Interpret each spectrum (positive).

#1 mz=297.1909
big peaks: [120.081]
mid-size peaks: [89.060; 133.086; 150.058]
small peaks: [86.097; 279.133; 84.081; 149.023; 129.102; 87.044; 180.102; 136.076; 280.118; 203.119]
Low-mass fragments fit 133.086 C6H13O3+, 120.081 C8H10N+, 89.060 C4H9O2+, 86.097 C5H12N+. Commonly read as 133.086 (polyethylene glycol unit), 120.081 (phenylalanine immonium), 89.060 (polyethylene glycol unit), though other structures fit. No formula scored well. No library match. It comes off at 3.5 min.

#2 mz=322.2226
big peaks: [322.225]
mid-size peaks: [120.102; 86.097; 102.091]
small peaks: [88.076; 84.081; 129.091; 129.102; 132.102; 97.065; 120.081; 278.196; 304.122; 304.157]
Tentative formulas, best first: C15H32NO6+ (72% of fragment height). Under C15H32NO6+: main product ions: 278.196 C13H28NO5+, 129.091 C7H13O2+, 97.065 C6H9O+. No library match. It comes off at 3.4 min.

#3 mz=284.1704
big peaks: [117.055 [C5H9O3+ (C6H17NO4 lost)]]
mid-size peaks: [267.144 [C11H23O7+ (NH3 lost)]; 89.060 [C4H9O2+ (C7H17NO5 lost)]; 133.086 [C6H13O3+ (C5H13NO4 lost)]]
small peaks: [161.081; 87.044; 103.039; 207.123; 131.070; 121.086; 103.075; 107.049; 179.092; 223.118]
[M+NH4]+ of C11H22O7; best candidate, uncertain: COC(=O)COCCOCCOCCOCCO. Likely class: Carboxylic acids and derivatives. It comes off at 3.4 min.
Candidates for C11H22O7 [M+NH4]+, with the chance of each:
  COC(=O)COCCOCCOCCOCCO, p=69%
  none of these, p=31%

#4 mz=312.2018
big peaks: [101.060 [C5H9O2+]; 117.055 [C5H9O3+ (C8H21NO4 lost)]; 103.039 [C4H7O3+]; 267.145 [C11H23O7+ (C2H7N lost)]; 89.060 [C4H9O2+]; 86.097; 133.086 [C6H13O3+ (C7H17NO4 lost)]; 171.065 [C8H11O4+ (C5H19NO3 lost)]; 294.135; 87.044 [C4H7O2+]]
mid-size peaks: [145.086 [C7H13O3+ (C6H17NO4 lost)]; 84.081; 294.098; 120.081]
The ion is C13H30NO7+. A better scan would help confirm this. It comes off at 3.4 min.

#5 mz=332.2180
big peaks: [173.129 [C8H17N2O2+ (C7H13NO3 lost)]]
mid-size peaks: [201.123 [C9H17N2O3+ (C6H13NO2 lost)]; 101.071 [C4H9N2O+]; 86.097 [C5H12N+]; 128.107 [C7H14NO+]]
small peaks: [129.102 [C6H13N2O+]; 332.222; 132.102; 154.086; 84.045; 297.097; 279.123; 297.133; 84.081]
C15H30N3O5+; most likely C15H29N3O5 as [M+H]+. No structure assigned. It comes off at 3.5 min.
Candidates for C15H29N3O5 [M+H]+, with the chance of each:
  Thr-Val-Leu, CC(C)CC(NC(=O)C(NC(=O)C(N)C(C)O)C(C)C)C(=O)O, p=21%
  Thr-Val-Ile, CCC(C)C(NC(=O)C(NC(=O)C(N)C(C)O)C(C)C)C(=O)O, p=9%
  none of these, p=70%

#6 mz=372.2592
big peaks: [103.039 [C4H7O3+]; 89.060 [C4H9O2+]; 133.086 [C6H13O3+]]
mid-size peaks: [327.201 [C14H31O8+ (C2H7N lost)]; 279.144; 147.065 [C6H11O4+]; 87.044 [C4H7O2+]; 103.075 [C5H11O2+]; 86.097; 177.112 [C8H17O4+ (C8H21NO4 lost)]]
small peaks: [191.091 [C8H15O5+ (C8H23NO3 lost)]; 235.118; 309.157; 99.044 [C5H7O2+]]
C16H38NO8+; most likely C16H34O8 as [M+NH4]+. No structure assigned. It comes off at 3.4 min.
Candidates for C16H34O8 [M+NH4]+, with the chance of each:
  CCOCCOCCOCCOCCOCCOCCOCCO, p=13%
  none of these, p=87%

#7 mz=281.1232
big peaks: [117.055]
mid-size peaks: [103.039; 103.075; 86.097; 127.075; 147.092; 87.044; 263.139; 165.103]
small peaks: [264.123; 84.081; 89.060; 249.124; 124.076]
Low-mass fragments fit 165.103 C9H13N2O+, 147.092 C9H11N2+, 127.075 C7H11O2+, 117.055 C5H9O3+, 103.075 C5H11O2+, 103.039 C4H7O3+, 87.044 C4H7O2+, 86.097 C5H12N+, 84.081 C5H10N+. No formula scored well. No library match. It comes off at 3.6 min.

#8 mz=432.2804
big peaks: [89.060 [C4H9O2+ (*CCOCCO)]; 133.086 [C6H13O3+ (*CCOCCOCCO)]]
mid-size peaks: [177.112 [C8H17O4+ (*CCOCCOCCOCCO)]; 415.254 [C18H39O10+ (NH3 lost)]]
small peaks: [87.044 [C4H7O2+]; 86.097; 221.138; 131.070; 371.228; 327.202; 379.139; 84.081; 351.107; 397.112]
[M+NH4]+ of C18H38O10, probably Nonaethylene glycol, OCCOCCOCCOCCOCCOCCOCCOCCOCCO. It comes off at 3.6 min.
Candidates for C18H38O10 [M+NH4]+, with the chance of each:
  Nonaethylene glycol, OCCOCCOCCOCCOCCOCCOCCOCCOCCO, p=88%
  none of these, p=12%

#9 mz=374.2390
big peaks: [87.044 [C4H7O2+]]
mid-size peaks: [86.097; 131.070 [C6H11O3+]; 103.039 [C4H7O3+]; 89.060 [C4H9O2+]; 339.108; 219.122; 133.086 [C6H13O3+]; 199.181]
small peaks: [113.060 [C6H9O2+]; 293.102; 129.102; 175.097 [C8H15O4+ (C7H21NO5 lost)]; 321.097]
The ion is C15H36NO9+. Likely class: Organooxygen compounds. A better scan would help confirm this. It comes off at 3.5 min.

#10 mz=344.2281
big peaks: [89.060 [C4H9O2+]; 133.086 [C6H13O3+]; 101.060 [C5H9O2+]]
mid-size peaks: [327.202 [C14H31O8+ (NH3 lost)]; 177.112 [C8H17O4+ (C6H17NO4 lost)]; 86.097; 117.055 [C5H9O3+]]
small peaks: [87.044 [C4H7O2+]; 309.097; 130.086; 291.123; 84.081; 309.133; 239.149]
Likely heptaethylene glycol, OCCOCCOCCOCCOCCOCCOCCO or a close isomer (C14H30O8, [M+NH4]+). It comes off at 3.4 min.
Candidates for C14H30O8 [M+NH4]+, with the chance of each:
  heptaethylene glycol, OCCOCCOCCOCCOCCOCCOCCO, p=14%
  none of these, p=86%

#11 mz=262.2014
big peaks: [262.202 [precursor]]
mid-size peaks: [83.086 [C6H11+ (C7H17NO4 lost)]; 199.097]
small peaks: [141.055 [C7H9O3+ (C6H19NO lost)]; 245.102; 209.117; 111.080 [C7H11O+ (C6H17NO3 lost)]; 129.091 [C7H13O2+ (C6H15NO2 lost)]; 125.096 [C8H13O+ (C5H15NO3 lost)]; 97.065 [C6H9O+ (C7H19NO3 lost)]; 109.065 [C7H9O+ (C6H19NO3 lost)]; 227.092; 120.081; 209.081]
Best ion formula, uncertain: C13H28NO4+. A better scan would help confirm this. It comes off at 3.4 min.

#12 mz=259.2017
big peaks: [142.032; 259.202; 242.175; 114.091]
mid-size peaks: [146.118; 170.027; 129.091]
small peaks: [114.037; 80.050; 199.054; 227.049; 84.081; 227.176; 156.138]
C13H27N2O3+; most likely C13H26N2O3 as [M+H]+. No structure assigned. It comes off at 3.4 min.

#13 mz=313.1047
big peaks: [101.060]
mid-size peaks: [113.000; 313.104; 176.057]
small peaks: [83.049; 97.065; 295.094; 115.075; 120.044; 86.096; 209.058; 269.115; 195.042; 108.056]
Best ion formula, uncertain: C14H13N6O3+. It comes off at 3.5 min.

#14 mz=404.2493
big peaks: [87.044 [C4H7O2+]]
mid-size peaks: [89.060 [C4H9O2+]; 131.070 [C6H11O3+]; 113.060 [C6H9O2+]; 133.086 [C6H13O3+]; 175.097 [C8H15O4+]]
small peaks: [86.097 [C5H12N+]; 95.049 [C6H7O+]; 157.086; 351.203; 117.091; 369.120; 351.109; 219.124]
Best ion formula, uncertain: C16H38NO10+. This ion alone may not settle the call. It comes off at 3.4 min.

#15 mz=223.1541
big peaks: [89.060 [C4H9O2+ (C6H14O3 lost)]; 117.091 [C6H13O2+ (C4H10O3 lost)]]
mid-size peaks: [133.086 [C6H13O3+ (C4H10O2 lost)]; 144.081; 223.151]
small peaks: [205.100; 86.097; 205.065; 163.075; 123.080 [C8H11O+ (C2H12O4 lost)]; 177.092; 149.096; 149.023; 135.081 [C9H11O+ (CH12O4 lost)]]
[M+H]+ of C10H22O5; best candidate, uncertain: 3,6,9,12-Tetraoxatetradecan-1-ol, CCOCCOCCOCCOCCO. It comes off at 3.6 min.
Candidates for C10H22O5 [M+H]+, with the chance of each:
  3,6,9,12-Tetraoxatetradecan-1-ol, CCOCCOCCOCCOCCO, p=57%
  none of these, p=43%

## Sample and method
Source given for the study: environmental samples
Mass spectrometer: Q Exactive
Study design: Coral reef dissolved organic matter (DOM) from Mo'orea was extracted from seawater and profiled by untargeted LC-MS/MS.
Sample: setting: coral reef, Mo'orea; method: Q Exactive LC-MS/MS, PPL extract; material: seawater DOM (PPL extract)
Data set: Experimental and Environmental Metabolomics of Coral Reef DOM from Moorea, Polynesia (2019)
